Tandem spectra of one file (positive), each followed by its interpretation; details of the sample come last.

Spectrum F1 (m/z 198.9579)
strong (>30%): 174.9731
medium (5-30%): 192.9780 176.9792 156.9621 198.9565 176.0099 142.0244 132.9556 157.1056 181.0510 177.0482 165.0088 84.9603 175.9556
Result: Reads as inorganic or metal-containing ion. It comes off at 1.2 min.

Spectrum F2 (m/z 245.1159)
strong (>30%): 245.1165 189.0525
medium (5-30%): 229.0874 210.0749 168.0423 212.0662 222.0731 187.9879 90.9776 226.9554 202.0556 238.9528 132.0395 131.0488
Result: Best ion formula, uncertain: C15H17O3+. It comes off at 0.9 min.

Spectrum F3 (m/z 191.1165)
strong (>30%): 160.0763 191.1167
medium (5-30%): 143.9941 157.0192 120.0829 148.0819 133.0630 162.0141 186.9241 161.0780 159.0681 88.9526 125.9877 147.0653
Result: Ion C11H15N2O+, likely [M+H]+ of C11H14N2O; structure open. Class: Indoles and derivatives. A better scan would help confirm this. It comes off at 0.9 min.
Peaks:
160.0763 C10H10NO+ loss of CH5N
191.1167 precursor
Ranked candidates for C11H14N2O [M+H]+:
N-Methylserotonin, CNCCc1c[nH]c2ccc(O)cc12, p=0.20
Norpsilocin, CNCCc1c[nH]c2cccc(O)c12, p=0.06
alline, CN1CCC2(O)c3ccccc3NC12, p=0.04
none of these, p=0.70

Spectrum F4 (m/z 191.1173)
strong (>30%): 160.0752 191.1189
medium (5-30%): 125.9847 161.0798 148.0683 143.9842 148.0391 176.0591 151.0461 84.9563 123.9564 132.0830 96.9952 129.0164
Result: Ion C11H15N2O+, likely [M+H]+ of C11H14N2O; structure open. It comes off at 0.9 min.
Peaks:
160.0752 C10H10NO+ loss of CH5N
191.1189 precursor
Ranked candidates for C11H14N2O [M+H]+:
alline, CN1CCC2(O)c3ccccc3NC12, p=0.09
Norpsilocin, CNCCc1c[nH]c2cccc(O)c12, p=0.05
N-Methylserotonin, CNCCc1c[nH]c2ccc(O)cc12, p=0.04
none of these, p=0.82

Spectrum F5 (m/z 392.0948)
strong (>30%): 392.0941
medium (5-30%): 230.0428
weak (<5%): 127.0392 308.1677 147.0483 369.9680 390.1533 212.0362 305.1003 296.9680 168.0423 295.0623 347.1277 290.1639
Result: Precursor loses C6H10O5 to 230.0428. Ranked ion formulas (unconfirmed): C22H18NO4S+ (score 0.09, explains 59%). It comes off at 1.3 min.

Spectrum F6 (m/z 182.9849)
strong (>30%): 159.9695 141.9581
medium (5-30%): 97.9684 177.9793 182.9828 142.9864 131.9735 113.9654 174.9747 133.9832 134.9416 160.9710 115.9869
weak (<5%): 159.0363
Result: Reads as inorganic or metal-containing ion. It comes off at 1.1 min.

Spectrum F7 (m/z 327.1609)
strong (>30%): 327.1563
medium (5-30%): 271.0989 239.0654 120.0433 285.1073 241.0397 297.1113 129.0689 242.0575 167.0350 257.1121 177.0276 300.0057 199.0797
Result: Best ion formula, uncertain: C20H23O4+. A better scan would help confirm this. It comes off at 1.2 min.

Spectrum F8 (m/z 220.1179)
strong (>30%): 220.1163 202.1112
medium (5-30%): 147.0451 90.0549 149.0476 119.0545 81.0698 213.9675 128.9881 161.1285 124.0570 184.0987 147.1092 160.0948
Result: Best ion formula, uncertain: C9H18NO5+. It comes off at 1.3 min.

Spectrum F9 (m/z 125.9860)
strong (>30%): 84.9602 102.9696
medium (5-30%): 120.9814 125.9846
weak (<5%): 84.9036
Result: Reads as calcium adduct ion (CaC3H4NO2+). It comes off at 0.9 min.

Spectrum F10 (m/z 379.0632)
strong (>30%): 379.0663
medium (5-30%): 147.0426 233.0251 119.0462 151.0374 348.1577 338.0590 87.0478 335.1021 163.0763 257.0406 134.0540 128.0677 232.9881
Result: Best ion formula, uncertain: C15H16NaO10+. A better scan would help confirm this. It comes off at 1.3 min.

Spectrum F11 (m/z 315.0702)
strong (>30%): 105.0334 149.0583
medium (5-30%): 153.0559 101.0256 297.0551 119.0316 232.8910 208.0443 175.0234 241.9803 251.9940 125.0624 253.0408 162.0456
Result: Tentatively 2-benzoyloxy-3,4,5-trihydroxyhexanedioic acid, O=C(OC(C(=O)O)C(O)C(O)C(O)C(=O)O)c1ccccc1 (C13H14O9, [M+H]+). A better scan would help confirm this. It comes off at 1.3 min.
Peaks:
105.0334 C7H5O+
149.0583 C9H9O2+
153.0559 C8H9O3+
175.0234 C6H7O6+
Ranked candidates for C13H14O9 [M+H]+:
2-benzoyloxy-3,4,5-trihydroxyhexanedioic acid, O=C(OC(C(=O)O)C(O)C(O)C(O)C(=O)O)c1ccccc1, p=0.59
none of these, p=0.41

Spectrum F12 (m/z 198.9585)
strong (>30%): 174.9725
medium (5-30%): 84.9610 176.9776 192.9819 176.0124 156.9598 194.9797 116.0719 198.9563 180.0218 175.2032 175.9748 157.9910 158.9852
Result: Reads as inorganic or metal-containing ion. A better scan would help confirm this. It comes off at 1.1 min.

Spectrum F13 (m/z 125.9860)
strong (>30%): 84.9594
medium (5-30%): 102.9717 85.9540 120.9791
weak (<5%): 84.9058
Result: Reads as calcium adduct ion (CaC3H4NO2+). It comes off at 0.9 min.

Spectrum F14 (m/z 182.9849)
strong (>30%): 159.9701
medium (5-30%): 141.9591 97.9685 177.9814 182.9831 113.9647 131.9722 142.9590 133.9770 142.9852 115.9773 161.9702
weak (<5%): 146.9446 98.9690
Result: Reads as inorganic or metal-containing ion. It comes off at 1.1 min.

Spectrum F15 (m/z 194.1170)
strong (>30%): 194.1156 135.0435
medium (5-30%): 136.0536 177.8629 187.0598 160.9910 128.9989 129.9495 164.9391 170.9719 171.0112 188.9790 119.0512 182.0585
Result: Ion formula C11H16NO2+; adduct and structure open. A better scan would help confirm this. It comes off at 1.2 min.

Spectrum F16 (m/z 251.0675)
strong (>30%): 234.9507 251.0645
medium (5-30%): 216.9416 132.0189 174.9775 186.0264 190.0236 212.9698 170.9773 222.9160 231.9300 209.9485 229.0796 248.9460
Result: Best ion formula, uncertain: C14H12NaO3+. This ion alone may not settle the call. Much of the strong signal is not assigned to this ion. It comes off at 1.1 min.

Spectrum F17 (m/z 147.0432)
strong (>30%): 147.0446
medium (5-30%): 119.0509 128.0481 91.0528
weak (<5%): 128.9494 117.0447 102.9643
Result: Ion formula C9H7O2+; adduct and structure open. A better scan would help confirm this. It comes off at 1.3 min.

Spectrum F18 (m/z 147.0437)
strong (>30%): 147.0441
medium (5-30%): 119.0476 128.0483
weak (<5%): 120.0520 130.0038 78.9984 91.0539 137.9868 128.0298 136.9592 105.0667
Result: Ion formula C9H7O2+; adduct and structure open. A better scan would help confirm this. It comes off at 1.3 min.

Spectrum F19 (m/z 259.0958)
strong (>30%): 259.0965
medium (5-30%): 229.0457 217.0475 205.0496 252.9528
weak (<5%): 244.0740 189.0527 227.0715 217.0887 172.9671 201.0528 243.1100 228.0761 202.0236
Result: Ion C15H15O4+, likely [M+H]+ of C15H14O4; structure open. It comes off at 0.9 min.

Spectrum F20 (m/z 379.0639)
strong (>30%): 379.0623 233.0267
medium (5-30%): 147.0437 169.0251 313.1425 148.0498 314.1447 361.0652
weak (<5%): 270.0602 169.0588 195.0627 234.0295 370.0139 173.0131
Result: Best ion formula, uncertain: C15H16NaO10+. A better scan would help confirm this. It comes off at 1.3 min.
Peaks:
147.0437 C9H7O2+
169.0251 C9H6NaO2+
195.0627 C8H12NaO4+
233.0267 C6H10NaO8+
379.0623 precursor
Ranked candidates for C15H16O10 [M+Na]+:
Coumaroyl + C6H9O8, O=C(C=Cc1ccc(O)cc1)OC(C(=O)O)C(O)C(O)C(O)C(=O)O, p=0.13
none of these, p=0.87

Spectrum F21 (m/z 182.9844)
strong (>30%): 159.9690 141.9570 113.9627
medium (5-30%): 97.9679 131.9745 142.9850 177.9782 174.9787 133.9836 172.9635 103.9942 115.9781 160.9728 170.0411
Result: Reads as inorganic or metal-containing ion. It comes off at 1.1 min.

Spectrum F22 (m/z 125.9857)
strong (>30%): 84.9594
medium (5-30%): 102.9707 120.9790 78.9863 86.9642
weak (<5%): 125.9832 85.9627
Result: Reads as calcium adduct ion (CaC3H4NO2+). It comes off at 1.0 min.

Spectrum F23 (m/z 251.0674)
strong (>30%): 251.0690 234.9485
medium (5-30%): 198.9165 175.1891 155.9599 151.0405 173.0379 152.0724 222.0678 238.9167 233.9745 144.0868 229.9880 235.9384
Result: Best ion formula, uncertain: C14H12NaO3+. This ion alone may not settle the call. It comes off at 1.1 min.

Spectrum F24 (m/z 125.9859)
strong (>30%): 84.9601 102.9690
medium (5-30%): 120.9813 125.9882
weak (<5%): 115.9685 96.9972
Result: Reads as calcium adduct ion (CaC3H4NO2+). It comes off at 1.0 min.

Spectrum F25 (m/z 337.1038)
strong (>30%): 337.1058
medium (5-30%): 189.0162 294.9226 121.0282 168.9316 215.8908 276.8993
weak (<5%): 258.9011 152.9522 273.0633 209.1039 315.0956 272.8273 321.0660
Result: Ion formula C18H18NaO5+; adduct and structure open. This ion alone may not settle the call. It comes off at 1.2 min.

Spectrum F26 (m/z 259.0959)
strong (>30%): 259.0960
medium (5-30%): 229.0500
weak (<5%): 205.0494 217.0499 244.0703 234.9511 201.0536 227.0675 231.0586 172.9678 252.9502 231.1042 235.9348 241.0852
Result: Ion formula C15H15O4+; adduct and structure open. It comes off at 1.0 min.

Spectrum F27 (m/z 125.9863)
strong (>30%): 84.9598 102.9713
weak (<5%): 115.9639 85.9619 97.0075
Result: Reads as calcium adduct ion (CaC3H4NO2+). It comes off at 1.0 min.

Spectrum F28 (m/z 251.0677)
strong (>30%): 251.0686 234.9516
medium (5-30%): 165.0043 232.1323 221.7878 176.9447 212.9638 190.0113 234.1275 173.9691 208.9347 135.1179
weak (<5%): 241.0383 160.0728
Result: Ion formula C14H12NaO3+; adduct and structure open. This ion alone may not settle the call. It comes off at 0.9 min.

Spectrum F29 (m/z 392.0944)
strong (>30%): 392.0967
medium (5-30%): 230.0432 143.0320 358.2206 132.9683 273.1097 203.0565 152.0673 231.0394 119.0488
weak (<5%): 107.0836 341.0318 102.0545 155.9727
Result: Best ion formula, uncertain: C16H19NNaO9+. A better scan would help confirm this. It comes off at 1.3 min.

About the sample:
Organism or sample type: Citrus sinensis
MS platform: maXis 4G
Study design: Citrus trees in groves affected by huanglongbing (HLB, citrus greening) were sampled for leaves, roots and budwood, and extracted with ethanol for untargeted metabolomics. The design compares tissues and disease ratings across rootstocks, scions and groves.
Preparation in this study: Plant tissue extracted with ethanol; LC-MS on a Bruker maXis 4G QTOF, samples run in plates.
This injection: health: Survivor; material: Roots; genotype: rootstock: Sour Orange; hlb disease rating: 1.5; strain: Parson Brown
Title: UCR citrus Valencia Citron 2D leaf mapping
